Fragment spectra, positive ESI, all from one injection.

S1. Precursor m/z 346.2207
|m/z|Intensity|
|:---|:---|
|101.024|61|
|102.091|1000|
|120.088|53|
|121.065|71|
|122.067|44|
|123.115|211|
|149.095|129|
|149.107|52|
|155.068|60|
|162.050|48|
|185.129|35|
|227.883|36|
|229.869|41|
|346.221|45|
Best ion formula, uncertain: C17H32NO6+. It comes off at 4.5 min. Energy setting: 25.
Peak formulas, by exact mass: 102.091 C5H12NO+ | 121.065 C8H9O+ | 123.115 C9H15+ | 149.095 C10H13O+ (C7H19NO5 lost) | 155.068 C8H11O3+ (C9H21NO3 lost) | 346.221 precursor

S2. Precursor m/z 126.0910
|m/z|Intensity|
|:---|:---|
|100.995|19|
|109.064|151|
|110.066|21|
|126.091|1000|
Best ion formula, uncertain: C7H12NO+. It comes off at 4.7 min. Energy setting: 8.
Peak formulas, by exact mass: 109.064 C7H9O+ (NH3 lost) | 126.091 precursor

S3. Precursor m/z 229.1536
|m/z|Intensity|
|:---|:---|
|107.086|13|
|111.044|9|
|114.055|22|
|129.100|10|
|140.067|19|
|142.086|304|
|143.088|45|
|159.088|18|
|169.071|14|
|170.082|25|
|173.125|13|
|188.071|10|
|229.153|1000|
Best ion formula, uncertain: C11H21N2O3+. This spectrum alone may not be enough to confirm it. It comes off at 4.5 min. Energy setting: 16.
Chance of each structure for C11H20N2O3 [M+H]+: Tmap, CC(C(=O)N1CCCC1C(=O)[O-])[N+](C)(C)C (0.50) | none of these (0.50)
Peak formulas, by exact mass: 114.055 C5H8NO2+ (C6H13NO lost) | 142.086 C7H12NO2+ (C4H9NO lost) | 229.153 precursor

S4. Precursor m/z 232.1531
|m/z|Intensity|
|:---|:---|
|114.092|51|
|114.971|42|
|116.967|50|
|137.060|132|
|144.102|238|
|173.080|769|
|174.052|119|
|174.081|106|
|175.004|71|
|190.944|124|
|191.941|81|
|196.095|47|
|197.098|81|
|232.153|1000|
Best ion formula, uncertain: C11H22NO4+. It comes off at 4.6 min. Energy setting: 16.
Peak formulas, by exact mass: 114.092 C6H12NO+ (C5H10O3 lost) | 144.102 C7H14NO2+ (C4H8O2 lost) | 173.080 C8H13O4+ (C3H9N lost) | 232.153 precursor

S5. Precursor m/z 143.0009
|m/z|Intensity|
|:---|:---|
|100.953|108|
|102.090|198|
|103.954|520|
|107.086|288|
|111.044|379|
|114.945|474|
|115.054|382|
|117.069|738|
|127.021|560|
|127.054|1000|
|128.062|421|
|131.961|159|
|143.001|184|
Mass differences fit C3H6 to 100.953. It comes off at 4.6 min. Energy setting: 9.

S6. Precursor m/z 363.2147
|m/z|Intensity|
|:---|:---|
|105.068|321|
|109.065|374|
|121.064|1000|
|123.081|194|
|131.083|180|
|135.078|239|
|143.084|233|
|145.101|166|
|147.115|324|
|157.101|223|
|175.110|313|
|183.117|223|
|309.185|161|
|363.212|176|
The ion is C21H31O5+. A better scan would help confirm this. It comes off at 4.6 min. Energy setting: 27.

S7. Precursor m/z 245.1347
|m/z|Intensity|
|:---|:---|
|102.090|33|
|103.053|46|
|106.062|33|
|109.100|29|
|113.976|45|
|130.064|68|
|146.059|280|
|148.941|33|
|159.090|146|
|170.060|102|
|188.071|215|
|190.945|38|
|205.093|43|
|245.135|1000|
Fragments with one fitting formula: 109.100 C8H13+. It comes off at 4.6 min. Energy setting: 17.

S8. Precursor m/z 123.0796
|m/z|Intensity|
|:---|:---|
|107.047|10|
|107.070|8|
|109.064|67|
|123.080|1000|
C8H11O+; most likely C8H10O as [M+H]+. No structure assigned. It comes off at 4.5 min. Energy setting: 7.
Chance of each structure for C8H10O [M+H]+: 4-Methylanisole, COc1ccc(C)cc1 (0.36) | 3-methoxybicyclo[4.1.0]hepta-2,4-diene, COC1=CC2CC2C=C1 (0.06) | 3-(cyclopenten-1-yl)prop-2-enal, O=CC=CC1=CCCC1 (0.05) | none of these (0.53)
Peak formulas, by exact mass: 109.064 C7H9O+ (CH2 lost) | 123.080 precursor

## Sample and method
Organism or sample type: Homo sapiens
MS platform: Agilent 6550 QTOF
Material: follicular fluid
Method: RPLC positive mode
Sample: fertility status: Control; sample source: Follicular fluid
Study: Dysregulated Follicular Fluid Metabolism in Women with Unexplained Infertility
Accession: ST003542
